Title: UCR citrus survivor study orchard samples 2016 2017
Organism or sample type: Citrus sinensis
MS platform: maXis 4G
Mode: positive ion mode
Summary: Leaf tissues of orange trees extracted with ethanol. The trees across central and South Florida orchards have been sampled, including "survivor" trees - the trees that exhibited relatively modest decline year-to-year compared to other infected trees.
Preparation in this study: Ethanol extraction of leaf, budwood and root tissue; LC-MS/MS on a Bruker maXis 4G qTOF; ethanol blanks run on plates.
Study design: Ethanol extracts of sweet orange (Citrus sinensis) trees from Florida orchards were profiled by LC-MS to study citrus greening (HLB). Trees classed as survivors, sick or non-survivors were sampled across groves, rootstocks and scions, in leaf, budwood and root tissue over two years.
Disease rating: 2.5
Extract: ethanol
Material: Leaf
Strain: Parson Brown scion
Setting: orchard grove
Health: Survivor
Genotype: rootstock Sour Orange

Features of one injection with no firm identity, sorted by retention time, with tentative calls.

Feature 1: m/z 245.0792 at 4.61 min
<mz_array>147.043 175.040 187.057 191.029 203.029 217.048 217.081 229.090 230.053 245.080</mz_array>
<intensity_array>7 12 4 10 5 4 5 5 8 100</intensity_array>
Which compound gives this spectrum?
Mass differences fit CO to 217.081, C3H6 to 203.029. Ion formula C14H13O4+; adduct and structure open. A better scan would help confirm this.

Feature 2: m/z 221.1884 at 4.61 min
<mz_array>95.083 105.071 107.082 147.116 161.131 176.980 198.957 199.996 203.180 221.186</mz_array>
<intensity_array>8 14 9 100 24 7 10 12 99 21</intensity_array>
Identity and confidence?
Ion formula C15H25O+; adduct and structure open.

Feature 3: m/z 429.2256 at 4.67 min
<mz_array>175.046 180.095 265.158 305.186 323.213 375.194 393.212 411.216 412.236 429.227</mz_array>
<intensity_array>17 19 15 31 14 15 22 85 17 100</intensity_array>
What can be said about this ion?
Tentative composition C25H33O6+. A better scan would help confirm this.

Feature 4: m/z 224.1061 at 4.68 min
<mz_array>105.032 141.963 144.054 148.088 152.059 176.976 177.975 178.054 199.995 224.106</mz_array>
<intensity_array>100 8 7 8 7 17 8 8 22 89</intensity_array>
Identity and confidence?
Tentative composition C15H14NO+. A better scan would help confirm this.

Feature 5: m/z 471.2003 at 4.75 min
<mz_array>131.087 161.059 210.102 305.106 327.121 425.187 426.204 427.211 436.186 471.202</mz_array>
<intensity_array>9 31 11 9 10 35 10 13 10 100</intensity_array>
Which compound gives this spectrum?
Tentative composition C26H31O8+.

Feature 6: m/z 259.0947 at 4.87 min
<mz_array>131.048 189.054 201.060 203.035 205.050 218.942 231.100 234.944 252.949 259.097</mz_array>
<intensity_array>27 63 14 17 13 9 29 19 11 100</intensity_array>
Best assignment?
Ion formula C15H15O4+; adduct and structure open. A better scan would help confirm this.

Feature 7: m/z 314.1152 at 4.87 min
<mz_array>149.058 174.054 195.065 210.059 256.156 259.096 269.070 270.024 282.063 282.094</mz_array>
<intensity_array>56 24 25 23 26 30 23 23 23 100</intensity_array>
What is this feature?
Tentative composition C15H21ClNO4+. A better scan would help confirm this.

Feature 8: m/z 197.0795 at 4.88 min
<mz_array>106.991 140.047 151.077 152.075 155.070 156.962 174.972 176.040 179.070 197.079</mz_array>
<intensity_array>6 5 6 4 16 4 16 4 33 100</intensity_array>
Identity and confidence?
Likely formula C10H12O4 ([M+H]+, ion C10H13O4+).
Structure candidates for C10H12O4 [M+H]+, most likely first: Xanthoxylin, COc1cc(O)c(C(C)=O)c(OC)c1 (0.43); something else (0.57)

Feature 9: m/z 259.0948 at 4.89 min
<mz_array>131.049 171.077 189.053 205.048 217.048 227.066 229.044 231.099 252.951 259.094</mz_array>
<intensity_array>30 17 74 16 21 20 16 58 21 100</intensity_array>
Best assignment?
Mass differences fit CO to 231.099, CH4O to 227.066. Ion formula C15H15O4+; adduct and structure open. A better scan would help confirm this.

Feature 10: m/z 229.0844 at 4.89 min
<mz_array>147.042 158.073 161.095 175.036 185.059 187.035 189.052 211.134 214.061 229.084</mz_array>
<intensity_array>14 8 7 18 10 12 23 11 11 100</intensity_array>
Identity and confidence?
Mass differences fit C3H6 to 187.035. Tentative composition C14H13O3+.

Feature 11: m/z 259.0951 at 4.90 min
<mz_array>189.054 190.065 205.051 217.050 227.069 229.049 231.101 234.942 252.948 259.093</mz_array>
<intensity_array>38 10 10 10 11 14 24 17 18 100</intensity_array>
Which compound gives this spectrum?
Mass differences fit CH4O to 227.069. Tentative composition C15H15O4+.

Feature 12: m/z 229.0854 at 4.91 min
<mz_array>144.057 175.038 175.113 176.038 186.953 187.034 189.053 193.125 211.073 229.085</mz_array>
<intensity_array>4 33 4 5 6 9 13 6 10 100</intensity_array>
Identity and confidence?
Mass differences fit H2O to 211.073. Ion formula C14H13O3+; adduct and structure open.

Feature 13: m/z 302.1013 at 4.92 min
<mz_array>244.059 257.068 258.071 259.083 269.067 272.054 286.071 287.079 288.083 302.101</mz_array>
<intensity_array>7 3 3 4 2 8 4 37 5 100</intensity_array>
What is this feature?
Likely formula C16H15NO5 ([M+H]+, ion C16H16NO5+).

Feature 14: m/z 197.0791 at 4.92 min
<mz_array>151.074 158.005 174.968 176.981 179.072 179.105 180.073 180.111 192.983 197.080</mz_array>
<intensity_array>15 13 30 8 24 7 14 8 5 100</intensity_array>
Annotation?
Ion formula C10H13O4+; adduct and structure open. A better scan would help confirm this.

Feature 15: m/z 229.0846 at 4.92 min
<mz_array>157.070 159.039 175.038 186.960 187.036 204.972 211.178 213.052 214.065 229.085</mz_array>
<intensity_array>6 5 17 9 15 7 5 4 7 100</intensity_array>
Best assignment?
Mass differences fit C3H6 to 187.036. Ion formula C14H13O3+; adduct and structure open. A better scan would help confirm this.

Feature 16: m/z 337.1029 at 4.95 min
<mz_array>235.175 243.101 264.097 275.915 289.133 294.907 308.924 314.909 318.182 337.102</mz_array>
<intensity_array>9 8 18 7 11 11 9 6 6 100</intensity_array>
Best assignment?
Tentative composition C18H18NaO5+. This ion alone may not settle the call.

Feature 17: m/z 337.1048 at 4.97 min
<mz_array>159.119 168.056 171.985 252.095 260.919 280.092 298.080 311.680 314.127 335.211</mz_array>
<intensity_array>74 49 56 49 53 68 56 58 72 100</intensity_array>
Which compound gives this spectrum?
Ion formula C18H18NaO5+; adduct and structure open. This ion alone may not settle the call.

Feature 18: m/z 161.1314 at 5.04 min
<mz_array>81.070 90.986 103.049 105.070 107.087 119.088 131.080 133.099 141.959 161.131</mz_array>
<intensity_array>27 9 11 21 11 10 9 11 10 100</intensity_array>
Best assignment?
Mass differences fit C2H4 to 133.099. Ion formula C12H17+; adduct and structure open. A better scan would help confirm this.

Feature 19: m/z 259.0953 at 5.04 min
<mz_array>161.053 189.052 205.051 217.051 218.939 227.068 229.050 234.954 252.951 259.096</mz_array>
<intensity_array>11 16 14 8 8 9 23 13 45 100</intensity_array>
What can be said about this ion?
Mass differences fit CH4O to 227.068. Ion formula C15H15O4+; adduct and structure open. A better scan would help confirm this.

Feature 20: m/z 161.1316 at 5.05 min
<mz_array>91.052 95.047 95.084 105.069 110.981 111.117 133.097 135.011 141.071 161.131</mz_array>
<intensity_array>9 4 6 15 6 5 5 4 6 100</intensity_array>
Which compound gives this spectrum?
Tentative composition C12H17+.

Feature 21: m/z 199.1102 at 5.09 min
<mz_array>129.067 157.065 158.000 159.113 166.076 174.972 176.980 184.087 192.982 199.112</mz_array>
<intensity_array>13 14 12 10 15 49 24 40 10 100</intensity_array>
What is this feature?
Tentative composition C14H15O+. A better scan would help confirm this.

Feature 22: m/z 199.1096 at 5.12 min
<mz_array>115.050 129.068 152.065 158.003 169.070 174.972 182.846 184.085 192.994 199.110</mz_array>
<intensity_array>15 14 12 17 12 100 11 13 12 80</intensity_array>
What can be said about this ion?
Tentative composition C14H15O+. A better scan would help confirm this. Much of the strong signal is not assigned to this ion.

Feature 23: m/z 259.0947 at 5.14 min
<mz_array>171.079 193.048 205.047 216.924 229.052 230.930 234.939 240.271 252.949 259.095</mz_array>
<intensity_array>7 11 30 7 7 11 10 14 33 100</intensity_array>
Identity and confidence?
Ion formula C15H15O4+; adduct and structure open. A better scan would help confirm this.

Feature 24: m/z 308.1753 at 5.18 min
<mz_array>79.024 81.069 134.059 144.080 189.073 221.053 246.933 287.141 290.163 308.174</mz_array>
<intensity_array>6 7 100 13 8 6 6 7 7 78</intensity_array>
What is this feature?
Likely formula C19H21N3O ([M+H]+, ion C19H22N3O+).
Structure candidates for C19H21N3O [M+H]+, most likely first: Evodiamide, CNc1ccccc1C(=O)N(C)CCc1c[nH]c2ccccc12 (0.38); CNc1ccccc1C(=O)NCCCc1c[nH]c2ccccc12 (in silico) (0.04); something else (0.58)

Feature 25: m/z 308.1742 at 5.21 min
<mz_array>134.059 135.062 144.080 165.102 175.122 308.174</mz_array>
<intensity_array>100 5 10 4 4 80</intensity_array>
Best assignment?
Likely Evodiamide, CNc1ccccc1C(=O)N(C)CCc1c[nH]c2ccccc12 (C19H21N3O, [M+H]+).
Structure candidates for C19H21N3O [M+H]+, most likely first: Evodiamide, CNc1ccccc1C(=O)N(C)CCc1c[nH]c2ccccc12 (0.74); something else (0.26)

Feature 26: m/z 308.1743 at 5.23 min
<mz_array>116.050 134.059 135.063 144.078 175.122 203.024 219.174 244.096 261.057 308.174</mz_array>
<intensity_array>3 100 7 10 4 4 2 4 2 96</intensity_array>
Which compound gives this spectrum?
Likely Evodiamide, CNc1ccccc1C(=O)N(C)CCc1c[nH]c2ccccc12 (C19H21N3O, [M+H]+).
Structure candidates for C19H21N3O [M+H]+, most likely first: Evodiamide, CNc1ccccc1C(=O)N(C)CCc1c[nH]c2ccccc12 (0.73); something else (0.27)

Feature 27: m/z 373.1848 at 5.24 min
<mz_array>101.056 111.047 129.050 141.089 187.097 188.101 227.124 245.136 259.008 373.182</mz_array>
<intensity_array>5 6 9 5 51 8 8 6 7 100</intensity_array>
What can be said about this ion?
Mass differences fit C6H10O4 to 227.124. Ion formula C18H29O8+; adduct and structure open. A better scan would help confirm this.

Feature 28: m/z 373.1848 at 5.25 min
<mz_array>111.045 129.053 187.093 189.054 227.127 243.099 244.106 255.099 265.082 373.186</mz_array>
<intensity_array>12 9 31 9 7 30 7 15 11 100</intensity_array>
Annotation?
Mass differences fit C6H10O4 to 227.127. Ion formula C18H29O8+; adduct and structure open. A better scan would help confirm this.

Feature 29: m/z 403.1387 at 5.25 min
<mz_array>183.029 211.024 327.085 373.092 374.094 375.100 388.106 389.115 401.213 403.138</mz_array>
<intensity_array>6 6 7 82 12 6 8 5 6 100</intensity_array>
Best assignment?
Ion formula C21H23O8+; adduct and structure open. A better scan would help confirm this.

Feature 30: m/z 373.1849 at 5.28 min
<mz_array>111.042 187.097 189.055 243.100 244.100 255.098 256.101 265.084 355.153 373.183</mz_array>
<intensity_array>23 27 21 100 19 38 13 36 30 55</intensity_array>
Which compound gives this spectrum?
Ion formula C18H29O8+; adduct and structure open. A better scan would help confirm this.
Structure candidates, most likely first: CC1COC(=O)CCCCC(=O)OC(C)COC(=O)CCCCC(=O)O1 as [M+H]+ (in silico) (0.09); CC(COC(=O)CCCCC(=O)O)OCC(C)OC(=O)CCCCC(=O)O as [M+H-H2O]+ (0.05); O=C1CCCCC(=O)OCCCOC(=O)CCCCC(=O)OCCCO1 as [M+H]+ (in silico) (0.03); something else (0.83)

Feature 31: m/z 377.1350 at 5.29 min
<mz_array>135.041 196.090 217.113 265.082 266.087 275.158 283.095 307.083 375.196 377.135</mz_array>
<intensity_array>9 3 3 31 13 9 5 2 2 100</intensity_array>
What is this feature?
Tentative composition C21H22NaO5+.

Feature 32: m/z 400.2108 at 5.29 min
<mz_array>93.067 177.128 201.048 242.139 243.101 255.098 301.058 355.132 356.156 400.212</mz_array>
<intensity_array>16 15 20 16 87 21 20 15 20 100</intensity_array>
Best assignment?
Tentative composition C23H30NO5+.

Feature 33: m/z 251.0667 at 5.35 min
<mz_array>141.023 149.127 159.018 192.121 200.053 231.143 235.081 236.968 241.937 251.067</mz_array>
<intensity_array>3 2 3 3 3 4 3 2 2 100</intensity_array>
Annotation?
Tentative composition C14H12NaO3+. A better scan would help confirm this.

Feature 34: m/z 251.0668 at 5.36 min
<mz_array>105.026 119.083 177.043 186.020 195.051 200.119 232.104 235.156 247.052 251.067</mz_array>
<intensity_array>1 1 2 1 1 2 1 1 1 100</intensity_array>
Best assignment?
Tentative composition C14H12NaO3+. A better scan would help confirm this.
